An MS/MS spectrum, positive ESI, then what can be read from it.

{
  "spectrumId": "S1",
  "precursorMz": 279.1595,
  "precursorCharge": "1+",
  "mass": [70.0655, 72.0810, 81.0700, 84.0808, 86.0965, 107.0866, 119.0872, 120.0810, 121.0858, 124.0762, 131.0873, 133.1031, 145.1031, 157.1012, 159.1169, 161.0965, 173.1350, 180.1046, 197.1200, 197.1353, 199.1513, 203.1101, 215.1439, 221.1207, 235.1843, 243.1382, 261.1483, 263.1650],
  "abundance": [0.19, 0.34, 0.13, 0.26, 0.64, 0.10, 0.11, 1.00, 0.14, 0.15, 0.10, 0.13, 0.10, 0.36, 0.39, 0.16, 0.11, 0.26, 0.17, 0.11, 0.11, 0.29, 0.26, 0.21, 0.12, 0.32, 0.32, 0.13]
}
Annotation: Neutral losses: H2O to 261.1483, 2 H2O to 243.1382, CH2O2 + H2O to 215.1439, C6H10O4 to 133.1031. By mass alone: 159.1169 C12H15+, 157.1012 C12H13+, 120.0810 C8H10N+, 86.0965 C5H12N+, 84.0808 C5H10N+, 81.0700 C6H9+, 72.0810 C4H10N+, 70.0655 C4H8N+. Possible markers: 120.0810 (phenylalanine immonium), 86.0965 (leucine or isoleucine immonium), 84.0808 (lysine or pipecolate immonium). No confident formula. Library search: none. It comes off at 2.6 min.

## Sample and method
Sample origin: Mus musculus
Mass spectrometer: Q-Exactive
Preparation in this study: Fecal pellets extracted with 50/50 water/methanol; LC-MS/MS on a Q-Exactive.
Latitude and longitude as deposited: 32.84 N, 117.26 W
Medium: high-fat diet
Treatment: intermittent hypoxia (IHH)
Material: feces
Time: collection 2
Setting: In chamber
Dose: 4 weeks
Cage: 9
Genotype: LDLR knockout
Extract: 50/50 water/methanol
Dataset: Mouse Fecal Metabolites
Keywords: Mouse, Fecal, Feces
